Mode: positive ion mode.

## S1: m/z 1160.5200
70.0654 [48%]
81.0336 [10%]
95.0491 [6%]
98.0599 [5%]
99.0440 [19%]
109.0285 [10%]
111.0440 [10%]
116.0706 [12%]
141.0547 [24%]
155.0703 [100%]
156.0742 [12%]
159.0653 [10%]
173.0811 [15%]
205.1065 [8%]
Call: Low-mass fragments fit 159.0653 C7H11O4+, 155.0703 C8H11O3+, 141.0547 C7H9O3+, 116.0706 C5H10NO2+, 111.0440 C6H7O2+, 109.0285 C6H5O2+, 99.0440 C5H7O2+, 98.0599 C5H8NO+, 95.0491 C6H7O+, 81.0336 C5H5O+, 70.0654 C4H8N+. Eluted at 5.2 min.

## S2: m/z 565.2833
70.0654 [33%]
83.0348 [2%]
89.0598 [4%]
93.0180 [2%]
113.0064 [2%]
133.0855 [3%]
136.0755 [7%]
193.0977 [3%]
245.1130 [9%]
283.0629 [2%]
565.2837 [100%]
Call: Low-mass fragments fit 136.0755 C8H10NO+, 89.0598 C4H9O2+, 70.0654 C4H8N+. Eluted at 2.8 min.

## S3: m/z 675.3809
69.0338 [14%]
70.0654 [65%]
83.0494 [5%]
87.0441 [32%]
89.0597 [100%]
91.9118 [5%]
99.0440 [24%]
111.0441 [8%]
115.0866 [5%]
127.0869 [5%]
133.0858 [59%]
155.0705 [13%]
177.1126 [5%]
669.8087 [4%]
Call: Low-mass fragments fit 155.0705 C8H11O3+, 133.0858 C6H13O3+, 127.0869 C6H11N2O+, 111.0441 C6H7O2+, 99.0440 C5H7O2+, 89.0597 C4H9O2+, 87.0441 C4H7O2+, 70.0654 C4H8N+, 69.0338 C4H5O+. Eluted at 3.1 min.

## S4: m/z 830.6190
89.0599 [20%] C4H9O2+
133.0857 [19%] C6H13O3+
187.1683 [3%]
196.2457 [2%]
265.8651 [2%]
311.2938 [100%] C20H39O2+
312.2980 [14%]
549.2518 [3%]
Call: [M+NH4]+ of C42H84O14; probably CCCCCCCCCCCCCCCCCC(=O)OCCOCCOCCOCCOCCOCCOCCOCCOCCOCCOCCOCCO or a near isomer. Estimated probability 0.72. Eluted at 8.7 min.
Structure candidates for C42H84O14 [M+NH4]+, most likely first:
- CCCCCCCCCCCCCCCCCC(=O)OCCOCCOCCOCCOCCOCCOCCOCCOCCOCCOCCOCCO: 0.72
- something else: 0.28

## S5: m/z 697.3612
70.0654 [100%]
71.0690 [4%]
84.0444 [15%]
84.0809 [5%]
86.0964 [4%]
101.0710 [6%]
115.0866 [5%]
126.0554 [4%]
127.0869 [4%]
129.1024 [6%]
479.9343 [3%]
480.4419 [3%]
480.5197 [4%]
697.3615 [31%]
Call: Low-mass fragments fit 129.1024 C6H13N2O+, 115.0866 C5H11N2O+, 101.0710 C4H9N2O+, 84.0809 C5H10N+, 84.0444 C4H6NO+, 70.0654 C4H8N+. Eluted at 3.1 min.

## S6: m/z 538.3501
81.0334 [5%] C5H5O+
85.0288 [6%] C4H5O2+
86.0965 [25%] C5H12N+
91.9138 [14%]
104.1070 [98%] C5H14NO+
141.0550 [10%] C7H9O3+
155.0700 [10%] C8H11O3+
184.0733 [100%] C5H15NO4P+
516.1134 [6%]
Call: Likely the lipid LPC 18:1;O (C26H52NO8P, [M+H]+). Estimated probability 0.89. Eluted at 5.1 min.

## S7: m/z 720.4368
70.0654 [100%] C4H8N+
86.0966 [6%] C5H12N+
87.0438 [6%] C4H7O2+
89.0597 [35%] C4H9O2+
99.0440 [9%] C5H7O2+
133.0857 [31%] C6H13O3+
135.1523 [6%]
228.8017 [7%]
230.9129 [6%]
311.2832 [6%]
463.4374 [5%]
488.0635 [6%]
517.0278 [6%]
660.5901 [8%]
Call: Tentative composition C32H66NO16+. Another ion of the same compound would help confirm this. Estimated probability 0.52. Eluted at 3.1 min.

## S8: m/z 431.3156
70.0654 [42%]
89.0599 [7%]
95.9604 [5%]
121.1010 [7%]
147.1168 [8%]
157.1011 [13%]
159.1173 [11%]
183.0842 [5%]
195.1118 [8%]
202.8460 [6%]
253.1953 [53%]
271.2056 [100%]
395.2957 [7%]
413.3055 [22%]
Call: Precursor loses H2O to 413.3055. Low-mass fragments fit 159.1173 C12H15+, 157.1011 C12H13+, 147.1168 C11H15+, 121.1010 C9H13+, 89.0599 C4H9O2+, 70.0654 C4H8N+. Eluted at 3.9 min.

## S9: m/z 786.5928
89.0598 [15%] C4H9O2+
117.9200 [2%]
133.0859 [11%] C6H13O3+
311.2941 [100%] C20H39O2+
312.2974 [10%]
366.8330 [2%]
397.7728 [2%]
690.7322 [2%]
Call: Tentatively CCCCCCCCCCCCCCCCCC(=O)OCCOCCOCCOCCOCCOCCOCCOCCOCCOCCOCCO or a related isomer (C40H80O13, [M+NH4]+). Estimated probability 0.68. Eluted at 8.7 min.
Structure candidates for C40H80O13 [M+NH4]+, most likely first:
- CCCCCCCCCCCCCCCCCC(=O)OCCOCCOCCOCCOCCOCCOCCOCCOCCOCCOCCO: 0.68
- something else: 0.32

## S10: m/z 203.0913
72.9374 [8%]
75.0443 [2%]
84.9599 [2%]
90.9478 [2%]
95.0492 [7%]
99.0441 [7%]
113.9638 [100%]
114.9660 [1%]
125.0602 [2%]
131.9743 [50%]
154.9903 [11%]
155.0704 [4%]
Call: Low-mass fragments fit 99.0441 C5H7O2+, 95.0492 C6H7O+. Eluted at 7.0 min.

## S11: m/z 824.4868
69.0339 [7%] C4H5O+
70.0653 [40%]
83.0494 [6%] C5H7O+
87.0442 [30%] C4H7O2+
89.0597 [100%] C4H9O2+
95.0492 [7%] C6H7O+
99.0441 [9%] C5H7O2+
111.0441 [9%] C6H7O2+
133.0859 [51%] C6H13O3+
155.0692 [5%]
177.1127 [17%] C8H17O4+
278.8908 [5%]
287.1457 [5%]
802.4922 [6%]
Call: Tentative composition C36H74NO19+. Estimated probability 0.59. Eluted at 3.3 min.

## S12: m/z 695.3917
57.0703 [6%] C4H9+ (*C(C)(C)C)
71.0860 [6%] C5H11+
85.1015 [6%] C6H13+
89.0597 [53%]
91.9107 [6%]
95.0858 [6%] C7H11+
106.0254 [6%]
133.0859 [33%]
311.2943 [100%] C20H39O2+
312.2974 [14%]
345.0231 [7%]
354.3094 [6%]
588.8481 [6%]
695.3958 [30%] precursor
Call: Likely CC(C)(C)c1cc(CCC(=O)OCC(CO)(CO)COC(=O)CCc2cc(C(C)(C)C)c(O)c(C(C)(C)C)c2)cc(C(C)(C)C)c1O (C39H60O8, [M+K]+). Likely class: Benzene and substituted derivatives. Another ion of the same compound would help confirm this. Estimated probability 0.71. Eluted at 7.9 min.

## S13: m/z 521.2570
70.0655 [11%] C4H8N+
86.0962 [1%] C5H12N+
87.0441 [1%] C4H7O2+
89.0599 [1%] C4H9O2+
91.9123 [1%]
101.0707 [1%] C4H9N2O+
106.1230 [1%]
107.0746 [1%]
127.0863 [3%] C6H11N2O+
129.1026 [1%] C6H13N2O+
138.8559 [1%]
521.2571 [100%] precursor
Call: Tentative composition C23H38N4NaO8+. Another ion of the same compound would help confirm this. Estimated probability 0.67. Eluted at 2.7 min.

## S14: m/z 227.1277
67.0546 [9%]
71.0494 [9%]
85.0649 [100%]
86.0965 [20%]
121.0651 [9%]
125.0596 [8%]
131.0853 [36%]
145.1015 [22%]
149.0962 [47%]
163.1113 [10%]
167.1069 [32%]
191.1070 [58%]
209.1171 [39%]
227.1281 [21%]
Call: Precursor loses H2O to 209.1171, 2 H2O to 191.1070, C2H4O2 to 167.1069, CH2O2 + H2O to 163.1113. Low-mass fragments fit 149.0962 C10H13O+, 125.0596 C7H9O2+, 121.0651 C8H9O+, 86.0965 C5H12N+, 85.0649 C5H9O+, 71.0494 C4H7O+, 67.0546 C5H7+. Eluted at 2.1 min.

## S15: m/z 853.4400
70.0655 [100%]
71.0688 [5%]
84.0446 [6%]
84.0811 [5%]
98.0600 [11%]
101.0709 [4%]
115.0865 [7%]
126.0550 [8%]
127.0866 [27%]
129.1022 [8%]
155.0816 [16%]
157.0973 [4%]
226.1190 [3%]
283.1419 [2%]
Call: Low-mass fragments fit 155.0816 C7H11N2O2+, 129.1022 C6H13N2O+, 127.0866 C6H11N2O+, 126.0550 C6H8NO2+, 115.0865 C5H11N2O+, 98.0600 C5H8NO+, 84.0811 C5H10N+, 84.0446 C4H6NO+, 70.0655 C4H8N+. Eluted at 2.6 min.

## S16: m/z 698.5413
55.9410 [2%]
89.0596 [14%] C4H9O2+
133.0860 [5%] C6H13O3+
311.2938 [100%] C20H39O2+
312.2963 [11%]
442.2024 [3%]
475.4039 [4%]
507.3960 [3%]
Call: [M+NH4]+ of C36H72O11; probably CCCCCCCCCCCCCCCCCC(=O)OCCOCCOCCOCCOCCOCCOCCOCCOCCO or a near isomer. Likely class: Fatty Acyls. Estimated probability 0.74. Eluted at 8.8 min.
Structure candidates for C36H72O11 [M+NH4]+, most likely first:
- CCCCCCCCCCCCCCCCCC(=O)OCCOCCOCCOCCOCCOCCOCCOCCOCCO: 0.74
- something else: 0.26

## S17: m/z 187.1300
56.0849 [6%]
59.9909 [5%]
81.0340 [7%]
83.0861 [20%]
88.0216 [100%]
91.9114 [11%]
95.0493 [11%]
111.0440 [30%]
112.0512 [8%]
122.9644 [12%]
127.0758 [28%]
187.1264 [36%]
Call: Low-mass fragments fit 127.0758 C7H11O2+. Eluted at 7.1 min.

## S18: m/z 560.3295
70.0654 [100%] C4H8N+
74.0603 [62%] C3H8NO+
84.0446 [26%] C4H6NO+
89.0599 [33%] C4H9O2+
133.0858 [19%] C6H13O3+
136.0758 [37%] C8H10NO+
137.0792 [25%]
166.0861 [19%] C9H12NO2+
177.1021 [35%] C10H13N2O+
202.0860 [16%] C12H12NO2+
205.0974 [16%] C11H13N2O2+
246.1233 [23%] C13H16N3O2+
247.1265 [23%]
248.1104 [24%]
Call: Tentative composition C25H46N5O9+. The call may need more than this one scan. Estimated probability 0.56. Eluted at 2.8 min.

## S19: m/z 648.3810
70.0654 [96%]
83.0493 [6%] C5H7O+
87.0440 [26%] C4H7O2+
89.0598 [100%] C4H9O2+
99.0438 [8%] C5H7O2+
111.0435 [6%] C6H7O2+
133.0859 [53%] C6H13O3+
136.0743 [5%]
155.0704 [7%] C8H11O3+
155.0818 [6%]
177.1124 [18%] C8H17O4+
189.0619 [5%]
226.1190 [7%]
388.0576 [5%]
Call: Tentative composition C28H58NO15+. Estimated probability 0.88. Eluted at 2.9 min.

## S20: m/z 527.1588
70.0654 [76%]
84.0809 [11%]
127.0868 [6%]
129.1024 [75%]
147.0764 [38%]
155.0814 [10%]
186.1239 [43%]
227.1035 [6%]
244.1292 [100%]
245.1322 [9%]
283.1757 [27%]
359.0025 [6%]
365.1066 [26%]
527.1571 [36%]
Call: Precursor loses C6H10O5 to 365.1066. Low-mass fragments fit 155.0814 C7H11N2O2+, 147.0764 C5H11N2O3+, 129.1024 C6H13N2O+, 127.0868 C6H11N2O+, 84.0809 C5H10N+, 70.0654 C4H8N+. Candidate ion formulas, none certain: C25H27N4O7S+ 0.09. Eluted at 0.8 min.

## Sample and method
Source: Homo sapiens
Instrument: Q Exactive
Material: saliva
Time: 10:00 h
Extract: 80% methanol
Title: SEED - Saliva Dataset
